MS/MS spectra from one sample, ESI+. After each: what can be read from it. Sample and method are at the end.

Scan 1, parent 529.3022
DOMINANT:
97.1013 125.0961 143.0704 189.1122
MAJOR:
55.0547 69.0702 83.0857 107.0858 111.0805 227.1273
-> Tentative composition C27H45O10+. Another ion of the same compound would help confirm this. tR 5.1 min.
Assigned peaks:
- m/z 55.0547 C4H7+
- m/z 69.0702 C5H9+
- m/z 83.0857 C6H11+
- m/z 97.1013 C7H13+
- m/z 107.0858 C8H11+
- m/z 111.0805 C7H11O+
- m/z 143.0704 C7H11O3+
- m/z 189.1122 C9H17O4+
- m/z 227.1273 C12H19O4+

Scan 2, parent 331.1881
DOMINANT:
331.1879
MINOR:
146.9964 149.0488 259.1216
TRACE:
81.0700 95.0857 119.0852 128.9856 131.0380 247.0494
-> Tentative composition C18H28NaO4+. tR 5.1 min.

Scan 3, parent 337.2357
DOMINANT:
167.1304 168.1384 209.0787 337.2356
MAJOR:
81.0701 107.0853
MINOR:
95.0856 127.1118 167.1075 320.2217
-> Tentative composition C18H34NaO4+. tR 5.1 min.
Assigned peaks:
- m/z 81.0701 C6H9+
- m/z 95.0856 C7H11+
- m/z 107.0853 C8H11+
- m/z 127.1118 C8H15O+
- m/z 167.1075 C10H15O2+ loss of C8H19NaO2
- m/z 209.0787 C9H14NaO4+ loss of C9H20
- m/z 337.2356 C18H34NaO4+ precursor

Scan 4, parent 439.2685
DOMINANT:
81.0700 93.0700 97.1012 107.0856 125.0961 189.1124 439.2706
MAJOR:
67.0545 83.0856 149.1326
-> Tentative composition C24H39O7+. tR 5.1 min.
Assigned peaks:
- m/z 67.0545 C5H7+
- m/z 81.0700 C6H9+
- m/z 83.0856 C6H11+
- m/z 93.0700 C7H9+
- m/z 97.1012 C7H13+
- m/z 107.0856 C8H11+
- m/z 149.1326 C11H17+
- m/z 189.1124 C9H17O4+
- m/z 439.2706 C24H39O7+ precursor

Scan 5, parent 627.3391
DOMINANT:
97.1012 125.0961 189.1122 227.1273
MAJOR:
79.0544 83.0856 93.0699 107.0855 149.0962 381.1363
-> Tentative composition C32H51O12+. tR 5.1 min.
Assigned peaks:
- m/z 79.0544 C6H7+
- m/z 83.0856 C6H11+
- m/z 93.0699 C7H9+
- m/z 97.1012 C7H13+
- m/z 107.0855 C8H11+
- m/z 149.0962 C10H13O+
- m/z 189.1122 C9H17O4+
- m/z 227.1273 C12H19O4+

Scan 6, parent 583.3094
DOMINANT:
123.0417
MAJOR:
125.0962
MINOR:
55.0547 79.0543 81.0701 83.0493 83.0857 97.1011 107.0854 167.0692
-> By mass alone: 107.0854 C8H11+, 97.1011 C7H13+, 83.0857 C6H11+, 83.0493 C5H7O+, 81.0701 C6H9+, 79.0543 C6H7+, 55.0547 C4H7+. tR 5.1 min.

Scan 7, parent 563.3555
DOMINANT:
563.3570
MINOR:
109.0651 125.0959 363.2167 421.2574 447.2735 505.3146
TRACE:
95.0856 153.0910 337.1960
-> C30H52NaO8+; most likely C30H52O8 as [M+Na]+. No structure assigned. A better scan would help confirm this. tR 5.1 min.
Assigned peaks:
- m/z 95.0856 C7H11+
- m/z 109.0651 C7H9O+
- m/z 153.0910 C9H13O2+
- m/z 363.2167 C21H31O5+
- m/z 447.2735 C24H40NaO6+ loss of C6H12O2
- m/z 563.3570 C30H52NaO8+ precursor
Ranked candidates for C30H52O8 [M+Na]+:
- CC(C)(O)C=CCC(C)(O)C1CCC(C)(C2CCC(C3(C)CCC(C(C)(O)CC=CC(C)(C)OO)O3)O2)O1 (0.17)
- not listed (0.83)

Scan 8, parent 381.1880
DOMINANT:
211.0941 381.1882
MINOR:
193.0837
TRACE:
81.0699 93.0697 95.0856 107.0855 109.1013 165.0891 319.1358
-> Tentative composition C18H30NaO7+. The call may need more than this one scan. tR 5.1 min.
Assigned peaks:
- m/z 107.0855 C8H11+
- m/z 193.0837 C9H14NaO3+ loss of C9H16O4
- m/z 211.0941 C9H16NaO4+ loss of C9H14O3
- m/z 381.1882 C18H30NaO7+ precursor

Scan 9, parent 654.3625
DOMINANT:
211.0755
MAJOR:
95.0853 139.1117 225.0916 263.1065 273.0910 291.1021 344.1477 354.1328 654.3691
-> By mass alone: 139.1117 C9H15O+, 95.0853 C7H11+. Ranked ion formulas (unconfirmed): C37H52NO9+ (score 0.48, explains 97%). tR 5.1 min.

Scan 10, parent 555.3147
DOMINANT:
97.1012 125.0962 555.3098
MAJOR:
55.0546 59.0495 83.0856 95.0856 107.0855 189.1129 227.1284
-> By mass alone: 107.0855 C8H11+, 97.1012 C7H13+, 95.0856 C7H11+, 83.0856 C6H11+, 59.0495 C3H7O+, 55.0546 C4H7+. Ranked ion formulas (unconfirmed): C29H47O10+ (score 0.44, explains 100%). tR 5.1 min.

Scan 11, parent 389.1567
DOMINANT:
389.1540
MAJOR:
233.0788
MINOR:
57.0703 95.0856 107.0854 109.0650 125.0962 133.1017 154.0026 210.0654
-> By mass alone: 133.1017 C10H13+, 109.0650 C7H9O+, 107.0854 C8H11+, 95.0856 C7H11+, 57.0703 C4H9+. Ranked ion formulas (unconfirmed): C19H26NaO7+ (score 0.30, explains 100%). tR 5.2 min.

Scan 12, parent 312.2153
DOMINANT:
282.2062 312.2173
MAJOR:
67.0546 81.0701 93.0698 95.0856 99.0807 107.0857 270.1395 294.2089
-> Mass differences fit CH2O to 282.2062. By mass alone: 107.0857 C8H11+, 99.0807 C6H11O+, 95.0856 C7H11+, 93.0698 C7H9+, 81.0701 C6H9+, 67.0546 C5H7+. tR 5.2 min.

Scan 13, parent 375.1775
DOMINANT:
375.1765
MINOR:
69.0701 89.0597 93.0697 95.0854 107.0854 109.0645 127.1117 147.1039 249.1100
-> Tentative composition C19H28NaO6+. A better scan would help confirm this. tR 5.2 min.
Assigned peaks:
- m/z 69.0701 C5H9+
- m/z 89.0597 C4H9O2+
- m/z 93.0697 C7H9+
- m/z 95.0854 C7H11+
- m/z 107.0854 C8H11+
- m/z 109.0645 C7H9O+
- m/z 127.1117 C8H15O+
- m/z 249.1100 C12H18NaO4+ loss of C7H10O2
- m/z 375.1765 C19H28NaO6+ precursor

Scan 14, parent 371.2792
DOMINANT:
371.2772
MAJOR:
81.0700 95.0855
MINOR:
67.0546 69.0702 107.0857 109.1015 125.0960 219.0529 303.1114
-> The ion is C21H39O5+. A better scan would help confirm this. tR 5.2 min.
Assigned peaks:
- m/z 67.0546 C5H7+
- m/z 69.0702 C5H9+
- m/z 81.0700 C6H9+
- m/z 95.0855 C7H11+
- m/z 107.0857 C8H11+
- m/z 109.1015 C8H13+
- m/z 371.2772 C21H39O5+ precursor

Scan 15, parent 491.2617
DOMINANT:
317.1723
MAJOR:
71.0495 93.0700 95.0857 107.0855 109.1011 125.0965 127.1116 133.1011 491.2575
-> By mass alone: 133.1011 C10H13+, 127.1116 C8H15O+, 109.1011 C8H13+, 107.0855 C8H11+, 95.0857 C7H11+, 93.0700 C7H9+, 71.0495 C4H7O+. Ranked ion formulas (unconfirmed): C25H40NaO8+ (score 0.23, explains 100%). tR 5.2 min.

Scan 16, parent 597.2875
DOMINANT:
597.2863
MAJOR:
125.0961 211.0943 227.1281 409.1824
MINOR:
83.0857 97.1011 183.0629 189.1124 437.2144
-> Tentative composition C28H46NaO12+. tR 5.2 min.
Assigned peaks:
- m/z 83.0857 C6H11+
- m/z 97.1011 C7H13+
- m/z 183.0629 C7H12NaO4+
- m/z 189.1124 C9H17O4+
- m/z 211.0943 C9H16NaO4+
- m/z 227.1281 C12H19O4+
- m/z 409.1824 C19H30NaO8+ loss of C9H16O4
- m/z 437.2144 C21H34NaO8+ loss of C7H12O4
- m/z 597.2863 C28H46NaO12+ precursor

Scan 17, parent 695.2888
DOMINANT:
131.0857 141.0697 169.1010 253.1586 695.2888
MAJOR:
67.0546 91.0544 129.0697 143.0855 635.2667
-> Tentative composition C32H48NaO15+. Another ion of the same compound would help confirm this. tR 5.2 min.
Assigned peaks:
- m/z 67.0546 C5H7+
- m/z 91.0544 C7H7+
- m/z 129.0697 C10H9+
- m/z 131.0857 C10H11+
- m/z 141.0697 C11H9+
- m/z 143.0855 C11H11+
- m/z 169.1010 C13H13+
- m/z 253.1586 C18H21O+
- m/z 635.2667 C30H44NaO13+ loss of C2H4O2
- m/z 695.2888 C32H48NaO15+ precursor

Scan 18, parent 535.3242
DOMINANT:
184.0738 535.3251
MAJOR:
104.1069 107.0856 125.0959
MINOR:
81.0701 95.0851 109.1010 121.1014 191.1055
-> By mass alone: 121.1014 C9H13+, 109.1010 C8H13+, 107.0856 C8H11+, 104.1069 C5H14NO+, 95.0851 C7H11+, 81.0701 C6H9+. tR 5.2 min.

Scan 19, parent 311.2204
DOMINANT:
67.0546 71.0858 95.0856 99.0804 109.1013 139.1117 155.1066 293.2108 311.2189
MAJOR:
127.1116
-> Mass differences fit H2O to 293.2108. By mass alone: 155.1066 C9H15O2+, 139.1117 C9H15O+, 127.1116 C8H15O+, 109.1013 C8H13+, 99.0804 C6H11O+, 95.0856 C7H11+, 71.0858 C5H11+, 67.0546 C5H7+. tR 5.2 min.

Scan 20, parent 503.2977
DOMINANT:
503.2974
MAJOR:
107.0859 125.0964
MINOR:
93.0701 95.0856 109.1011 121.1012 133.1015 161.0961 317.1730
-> By mass alone: 133.1015 C10H13+, 121.1012 C9H13+, 109.1011 C8H13+, 107.0859 C8H11+, 95.0856 C7H11+, 93.0701 C7H9+. Ranked ion formulas (unconfirmed): C27H44NaO7+ (score 0.29, explains 100%). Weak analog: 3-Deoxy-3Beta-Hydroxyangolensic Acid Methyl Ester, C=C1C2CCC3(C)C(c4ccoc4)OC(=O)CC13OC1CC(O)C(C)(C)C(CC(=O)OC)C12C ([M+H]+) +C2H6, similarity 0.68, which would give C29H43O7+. tR 5.2 min.

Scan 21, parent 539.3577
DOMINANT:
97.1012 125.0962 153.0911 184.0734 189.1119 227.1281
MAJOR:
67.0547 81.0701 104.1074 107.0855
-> By mass alone: 107.0855 C8H11+, 104.1074 C5H14NO+, 97.1012 C7H13+, 81.0701 C6H9+, 67.0547 C5H7+. tR 5.2 min.

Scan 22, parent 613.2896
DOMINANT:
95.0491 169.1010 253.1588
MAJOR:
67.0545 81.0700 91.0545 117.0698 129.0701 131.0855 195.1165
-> By mass alone: 169.1010 C13H13+, 131.0855 C10H11+, 129.0701 C10H9+, 117.0698 C9H9+, 95.0491 C6H7O+, 91.0545 C7H7+, 81.0700 C6H9+, 67.0545 C5H7+. Ranked ion formulas (unconfirmed): C36H41N2O7+ (score 0.12, explains 100%). tR 5.2 min.

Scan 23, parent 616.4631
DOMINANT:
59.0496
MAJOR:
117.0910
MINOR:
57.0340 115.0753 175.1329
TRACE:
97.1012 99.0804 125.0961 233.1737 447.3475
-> [M+NH4]+ of C30H62O11, probably PPG (10), CC(O)COC(C)COC(C)COC(C)COC(C)COC(C)COC(C)COC(C)COC(C)COC(C)CO. Likely class: Organooxygen compounds. tR 5.2 min.
Assigned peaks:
- m/z 57.0340 C3H5O+
- m/z 59.0496 C3H7O+
- m/z 115.0753 C6H11O2+
- m/z 117.0910 C6H13O2+
- m/z 175.1329 C9H19O3+
Ranked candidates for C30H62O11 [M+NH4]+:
- PPG (10), CC(O)COC(C)COC(C)COC(C)COC(C)COC(C)COC(C)COC(C)COC(C)COC(C)CO (0.81)
- CC(O)COC(C)COC(C)COC(C)COC(C)COCC(C)OCC(C)OCC(C)OCC(C)OCC(C)O (0.06)
- not listed (0.13)

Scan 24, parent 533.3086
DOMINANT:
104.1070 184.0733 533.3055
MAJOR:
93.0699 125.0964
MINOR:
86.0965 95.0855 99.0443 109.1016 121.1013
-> By mass alone: 121.1013 C9H13+, 109.1016 C8H13+, 104.1070 C5H14NO+, 99.0443 C5H7O2+, 95.0855 C7H11+, 93.0699 C7H9+, 86.0965 C5H12N+. tR 5.2 min.

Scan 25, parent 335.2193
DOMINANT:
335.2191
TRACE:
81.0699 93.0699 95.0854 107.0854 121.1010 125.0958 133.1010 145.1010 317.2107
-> By mass alone: 133.1010 C10H13+, 121.1010 C9H13+, 107.0854 C8H11+, 95.0854 C7H11+, 93.0699 C7H9+, 81.0699 C6H9+. tR 5.3 min.

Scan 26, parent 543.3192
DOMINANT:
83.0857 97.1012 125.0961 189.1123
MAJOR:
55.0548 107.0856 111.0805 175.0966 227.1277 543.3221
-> By mass alone: 111.0805 C7H11O+, 107.0856 C8H11+, 97.1012 C7H13+, 83.0857 C6H11+, 55.0548 C4H7+. Ranked ion formulas (unconfirmed): C27H48N2O7P+ (score 0.50, explains 100%); C28H48ClN2O6+ (score 0.08, explains 100%). tR 5.3 min.

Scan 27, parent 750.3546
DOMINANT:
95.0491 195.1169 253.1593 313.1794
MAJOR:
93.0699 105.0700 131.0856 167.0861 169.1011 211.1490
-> C34H56NO17+; most likely C34H52O17 as [M+NH4]+. No structure assigned. tR 5.3 min.
Assigned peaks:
- m/z 93.0699 C7H9+
- m/z 95.0491 C6H7O+
- m/z 105.0700 C8H9+
- m/z 131.0856 C10H11+
- m/z 167.0861 C13H11+
- m/z 169.1011 C13H13+
- m/z 195.1169 C15H15+
- m/z 211.1490 C16H19+
- m/z 253.1593 C18H21O+
- m/z 313.1794 C20H25O3+

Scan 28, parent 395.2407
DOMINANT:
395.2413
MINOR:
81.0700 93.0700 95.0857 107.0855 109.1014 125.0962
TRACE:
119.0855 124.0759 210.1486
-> By mass alone: 124.0759 C7H10NO+, 119.0855 C9H11+, 109.1014 C8H13+, 107.0855 C8H11+, 95.0857 C7H11+, 93.0700 C7H9+, 81.0700 C6H9+. tR 5.3 min.

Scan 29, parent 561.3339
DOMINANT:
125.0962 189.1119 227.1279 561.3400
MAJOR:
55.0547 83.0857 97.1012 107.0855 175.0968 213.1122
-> By mass alone: 107.0855 C8H11+, 97.1012 C7H13+, 83.0857 C6H11+, 55.0547 C4H7+. tR 5.3 min.

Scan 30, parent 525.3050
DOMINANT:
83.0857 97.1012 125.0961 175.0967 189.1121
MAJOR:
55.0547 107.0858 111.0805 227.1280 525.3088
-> Ranked ion formulas (unconfirmed): C28H45O9+ (score 0.84, explains 100%). Under C28H45O9+: fragments: 227.1280 C12H19O4+, 189.1121 C9H17O4+, 175.0967 C8H15O4+, 111.0805 C7H11O+, 107.0858 C8H11+, 97.1012 C7H13+, 83.0857 C6H11+, 55.0547 C4H7+. tR 5.3 min.

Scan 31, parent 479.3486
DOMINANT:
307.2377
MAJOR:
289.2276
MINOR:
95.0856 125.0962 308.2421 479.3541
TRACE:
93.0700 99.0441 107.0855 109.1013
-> Ranked ion formulas (unconfirmed): C27H47N2O5+ (score 0.51, explains 96%). Under C27H47N2O5+: fragment formulas: 307.2377 C18H31N2O2+, 289.2276 C18H29N2O+, 107.0855 C8H11+, 99.0441 C5H7O2+, 95.0856 C7H11+. tR 5.3 min.

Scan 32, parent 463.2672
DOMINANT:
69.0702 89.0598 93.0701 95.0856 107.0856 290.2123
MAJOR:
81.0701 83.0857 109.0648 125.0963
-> By mass alone: 109.0648 C7H9O+, 107.0856 C8H11+, 95.0856 C7H11+, 93.0701 C7H9+, 89.0598 C4H9O2+, 83.0857 C6H11+, 81.0701 C6H9+, 69.0702 C5H9+. tR 5.3 min.

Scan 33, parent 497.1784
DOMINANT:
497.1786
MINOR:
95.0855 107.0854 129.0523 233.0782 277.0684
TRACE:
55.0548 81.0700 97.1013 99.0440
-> Tentative composition C25H30NaO9+. A better scan would help confirm this. tR 5.3 min.
Assigned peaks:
- m/z 55.0548 C4H7+
- m/z 81.0700 C6H9+
- m/z 95.0855 C7H11+
- m/z 97.1013 C7H13+
- m/z 99.0440 C5H7O2+
- m/z 107.0854 C8H11+
- m/z 129.0523 C4H10NaO3+
- m/z 233.0782 C11H14NaO4+
- m/z 277.0684 C12H14NaO6+
- m/z 497.1786 C25H30NaO9+ precursor

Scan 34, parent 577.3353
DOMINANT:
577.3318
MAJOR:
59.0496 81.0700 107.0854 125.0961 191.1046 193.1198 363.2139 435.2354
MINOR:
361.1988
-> Tentative composition C30H50NaO9+. A better scan would help confirm this. tR 5.3 min.
Assigned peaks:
- m/z 59.0496 C3H7O+
- m/z 81.0700 C6H9+
- m/z 107.0854 C8H11+
- m/z 191.1046 C10H16NaO2+
- m/z 193.1198 C10H18NaO2+
- m/z 361.1988 C19H30NaO5+
- m/z 363.2139 C19H32NaO5+
- m/z 435.2354 C22H36NaO7+ loss of C8H14O2
- m/z 577.3318 C30H50NaO9+ precursor

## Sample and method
Mass spectrometer: Q Exactive
Study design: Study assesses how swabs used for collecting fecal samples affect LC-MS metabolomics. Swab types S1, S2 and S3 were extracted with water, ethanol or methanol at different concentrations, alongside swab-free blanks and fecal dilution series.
Method: C18 RP-UHPLC Q Exactive positive
Run type: blank
Project: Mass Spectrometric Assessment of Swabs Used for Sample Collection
Tags: Swab, metabolomics, GNPS, feces
